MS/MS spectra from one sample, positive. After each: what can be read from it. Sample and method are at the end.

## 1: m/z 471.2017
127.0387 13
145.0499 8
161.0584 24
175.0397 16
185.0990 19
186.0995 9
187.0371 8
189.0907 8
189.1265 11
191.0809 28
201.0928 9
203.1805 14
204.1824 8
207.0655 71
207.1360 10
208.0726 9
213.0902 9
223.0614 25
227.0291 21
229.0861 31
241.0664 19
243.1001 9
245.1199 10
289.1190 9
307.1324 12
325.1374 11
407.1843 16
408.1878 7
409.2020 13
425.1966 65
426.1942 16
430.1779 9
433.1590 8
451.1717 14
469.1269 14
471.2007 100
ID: Tentatively Limonin, CC1(C)OC2CC(=O)OCC23C1CC(=O)C1(C)C3CCC2(C)C(c3ccoc3)OC(=O)C3OC321 (C26H30O8, [M+H]+). tR 2.3 min.

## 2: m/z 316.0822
119.0864 3
175.0418 3
182.0561 3
213.0430 3
213.0884 4
214.0482 3
228.0312 4
229.0485 5 C13H9O4+
229.0888 3
230.0420 7
242.0461 3
244.0602 3 C13H10NO4+
245.0688 8 C13H11NO4+•
258.0360 4
259.1006 4
272.0562 3 C14H10NO5+
273.0620 5
286.0378 8
288.0887 3
300.0545 31
301.0588 61 C15H11NO6+•
302.0631 3
316.0827 100 precursor
ID: Ion formula probably C16H14NO6+. This scan alone may not settle the call. Estimated probability 0.80. tR 2.4 min.

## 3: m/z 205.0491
81.0692 2
97.0962 2
118.0734 2
120.0803 4
121.0627 2
134.0356 2
134.1016 3
147.0446 12 C9H7O2+
147.1169 2
148.0448 7
149.0220 3
161.0221 8 C9H5O3+
162.0295 16
175.0379 37 C10H7O3+
176.0447 11
186.0755 2
188.0448 2
190.0278 5
203.0300 3
203.0646 2
205.0496 100 precursor
ID: The ion is C11H9O4+. This scan alone may not settle the call. Estimated probability 0.97. tR 2.4 min.

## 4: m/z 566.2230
105.0333 31 C7H5O+
152.0696 4 C8H10NO2+
203.0703 11 C12H11O3+
207.0630 5
224.1069 100 C15H14NO+
225.1104 13
242.1186 39
243.1228 8
366.1002 6
ID: C27H36NO12+; most likely C27H35NO12 as [M+H]+. No structure assigned. Estimated probability 0.87. tR 2.4 min.

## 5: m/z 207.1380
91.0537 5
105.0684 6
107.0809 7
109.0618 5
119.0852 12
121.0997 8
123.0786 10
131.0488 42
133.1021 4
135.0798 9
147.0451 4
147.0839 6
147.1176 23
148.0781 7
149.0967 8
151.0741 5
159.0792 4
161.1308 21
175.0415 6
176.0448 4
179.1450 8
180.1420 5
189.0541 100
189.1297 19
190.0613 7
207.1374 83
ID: Ion formula probably C13H19O2+. tR 2.2 min.

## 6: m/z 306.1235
130.0643 36 C9H8N+
131.0679 5
132.0420 2
148.0387 3 C8H6NO2+
160.0390 2 C9H6NO2+
177.0654 7 C9H9N2O2+
189.0615 3
198.0766 2
201.0552 3
222.0900 10 C15H12NO+
232.0985 2
247.0887 2
248.0943 3
249.1018 49 C16H13N2O+
250.1057 9
261.0580 3
263.0803 2 C16H11N2O2+
289.0520 2
306.1242 100 precursor
ID: C18H16N3O2+; most likely C18H15N3O2 as [M+H]+. No structure assigned. Estimated probability 0.86. tR 2.5 min.

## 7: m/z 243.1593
95.0854 19 C7H11+
111.0807 16 C7H11O+
119.0840 9
121.1016 12 C9H13+
123.0807 23 C8H11O+
128.0628 7
129.0697 8 C10H9+
131.0491 48 C9H7O+
135.0813 12
135.1152 10
137.1326 20 C10H17+
145.0658 8
147.1140 11
151.0757 9
159.0475 10
161.1297 12
163.1472 8 C12H19+
165.0917 9 C10H13O2+
173.0569 13
174.1065 8
175.0393 29
179.1423 23 C12H19O+
187.0397 14
189.0535 94
189.1262 15 C13H17O+
201.0558 21
203.0680 10
207.1388 100 C13H19O2+
208.1453 10 C13H20O2+•
213.0558 14
222.0856 12
225.1478 58 C13H21O3+
226.1555 10
227.0658 11
229.0867 8
231.0880 74
ID: C13H23O4+; most likely C13H22O4 as [M+H]+. No structure assigned. Estimated probability 0.75. tR 2.2 min.

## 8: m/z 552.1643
76.0215 6 C2H6NS+
147.0438 5 C9H7O2+
162.0211 10
175.0389 19 C10H7O3+
179.0487 12
187.0389 13
203.0696 100 C12H11O3+
204.0734 13
213.0898 15
224.1060 7
229.0842 7
233.0604 9
245.0811 36
246.0842 9
308.0926 21 C18H14NO4+
309.0905 7
320.0988 4 C12H18NO9+
327.1632 7
423.1306 18
424.1269 5 C16H26NO10S+
425.1205 4
477.1346 9 C22H25N2O8S+
552.1632 34 precursor
ID: C24H30N3O10S+; most likely C24H29N3O10S as [M+H]+. No structure assigned. Estimated probability 0.87. tR 2.5 min.
Ranked candidates for C24H29N3O10S [M+H]+: CC1(C)Oc2ccc3ccc(=O)oc3c2C(SCC(NC(=O)CCC(N)C(=O)O)C(=O)NCC(=O)O)C1O (in silico), p=0.16; other, p=0.84

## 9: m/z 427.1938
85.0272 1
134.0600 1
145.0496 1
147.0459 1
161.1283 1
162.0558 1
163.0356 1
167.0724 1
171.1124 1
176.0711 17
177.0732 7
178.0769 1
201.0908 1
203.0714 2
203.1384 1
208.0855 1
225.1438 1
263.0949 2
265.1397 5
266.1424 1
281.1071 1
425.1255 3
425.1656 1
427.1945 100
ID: Ion formula probably C19H32NaO9+. Another ion of the same compound would help confirm this. tR 2.2 min.

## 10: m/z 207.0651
131.0482 62 C9H7O+
132.0541 5
147.0426 8
148.0481 4
148.0713 6
149.0618 4
161.0611 6
175.0359 5
176.0412 4
177.0524 4
189.0549 100 C11H9O3+
190.0579 15
207.0634 27 precursor
ID: The ion is C11H11O4+. This scan alone may not settle the call. Estimated probability 0.98. tR 2.3 min.

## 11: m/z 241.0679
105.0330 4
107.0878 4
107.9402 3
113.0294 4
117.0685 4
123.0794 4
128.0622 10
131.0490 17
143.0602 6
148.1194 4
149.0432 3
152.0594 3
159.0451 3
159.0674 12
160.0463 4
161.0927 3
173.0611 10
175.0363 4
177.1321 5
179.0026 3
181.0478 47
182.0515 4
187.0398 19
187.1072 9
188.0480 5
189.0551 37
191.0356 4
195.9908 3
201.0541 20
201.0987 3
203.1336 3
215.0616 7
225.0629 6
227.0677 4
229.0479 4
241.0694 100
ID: Tentatively triacetin, CC(=O)OCC(COC(C)=O)OC(C)=O (C9H14O6, [M+Na]+). tR 2.4 min.

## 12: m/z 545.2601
97.0266 4
119.0853 7 C9H11+
127.0381 13 C6H7O3+
131.0859 4 C10H11+
145.0500 9 C6H9O4+
145.1006 9 C11H13+
159.0333 5
159.1154 22
161.1319 12 C12H17+
173.1298 5
177.0536 4 C10H9O3+
191.0312 4
201.1634 45 C15H21+
202.1680 6
219.1737 100 C15H23O+
220.1801 15
229.0870 8
231.0506 7 C9H11O7+
234.1120 15
237.1879 23
238.1915 8
259.0981 5
292.0551 10
467.2250 21 C24H35O9+
468.2275 12
542.1942 6
543.2358 22
ID: Ion formula probably C26H41O12+. Estimated probability 0.87. tR 2.4 min.

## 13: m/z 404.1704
85.0263 10
105.0327 69 C7H5O+
127.0383 12 C6H7O3+
131.0493 11 C9H7O+
139.0083 10
141.0967 9
147.0463 15
149.1396 10
163.0742 11 C10H11O2+
175.0396 30 C10H7O3+
177.1274 10 C12H17O+
182.0877 9
189.0447 11
195.1130 13
203.0692 12 C12H11O3+
214.0686 10
223.0967 14 C12H15O4+
223.1164 14 C9H19O6+
223.1343 11 C16H17N+•
224.1080 64
225.1105 10
227.0344 10 C13H7O4+
229.0880 15
240.0982 45 C12H16O5+•
242.1218 23
245.0799 100 C14H13O4+
246.1101 12
271.0181 9
296.1340 10
313.0747 9
353.0979 10
355.1143 10
360.1732 12
402.1535 12
402.2572 10
404.1735 20 precursor
ID: Tentatively CC=C(C)C(=O)OC1c2c(ccc3ccc(=O)oc23)OC(C)(C)C1OC(C)=O (C21H22O7, [M+NH4]+). Estimated probability 0.58. tR 2.3 min.
Ranked candidates for C21H22O7 [M+NH4]+: CC=C(C)C(=O)OC1c2c(ccc3ccc(=O)oc23)OC(C)(C)C1OC(C)=O, p=0.58; other, p=0.42

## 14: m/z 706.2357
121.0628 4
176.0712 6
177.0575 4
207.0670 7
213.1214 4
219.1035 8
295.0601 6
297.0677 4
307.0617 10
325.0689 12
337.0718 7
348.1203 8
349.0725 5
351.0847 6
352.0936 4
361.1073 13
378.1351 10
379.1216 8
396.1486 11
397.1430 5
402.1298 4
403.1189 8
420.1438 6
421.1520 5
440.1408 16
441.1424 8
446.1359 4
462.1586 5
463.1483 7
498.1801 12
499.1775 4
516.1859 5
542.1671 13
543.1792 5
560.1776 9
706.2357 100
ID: Losses from the precursor: C6H10O4 to 560.1776. Tentative formulas, best first: C33H40NO16+, score 0.46. tR 2.5 min.

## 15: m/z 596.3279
109.0265 4
121.0595 3
127.0389 4 C6H7O3+
133.1004 6 C10H13+
134.0544 3
145.0288 5 C9H5O2+
161.1338 3
173.0588 3 C11H9O2+
175.0358 6
175.0605 4 C7H11O5+
183.0685 4
189.0784 10 C11H11NO2+•
190.0840 12
205.0916 3
207.0645 27 C11H11O4+
208.0667 3
209.0831 5
216.1019 8 C13H14NO2+
234.1124 73 C13H16NO3+
245.0766 4
259.0920 5
271.0628 6
273.0589 5 C11H13O8+
287.0541 30 C15H11O6+
288.0633 5
304.0731 3
330.2668 10
343.0791 4
348.2778 15
578.3233 6
584.2137 3
593.2029 4
593.2661 4
594.2107 9
594.3101 3
596.3284 100 precursor
ID: Ion formula probably C27H50NO13+. This scan alone may not settle the call. Estimated probability 0.78. tR 2.5 min.

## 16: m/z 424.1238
176.0706 100 C10H10NO2+
177.0726 7
203.0697 12 C12H11O3+
424.1254 11 precursor
ID: C19H22NO10+; most likely C19H21NO10 as [M+H]+. No structure assigned. Estimated probability 0.89. tR 2.3 min.
Ranked candidates for C19H21NO10 [M+H]+: Cn1c(=O)cc(OC2OC(COC(=O)CC(=O)O)C(O)C(O)C2O)c2ccccc21 (in silico), p=0.16; other, p=0.84

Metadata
Sample origin: Citrus sinensis
MS platform: maXis 4G
Preparation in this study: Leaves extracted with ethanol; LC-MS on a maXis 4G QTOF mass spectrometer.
Sample: material: leaf; method: maXis 4G LC-MS; extract: ethanol
Study: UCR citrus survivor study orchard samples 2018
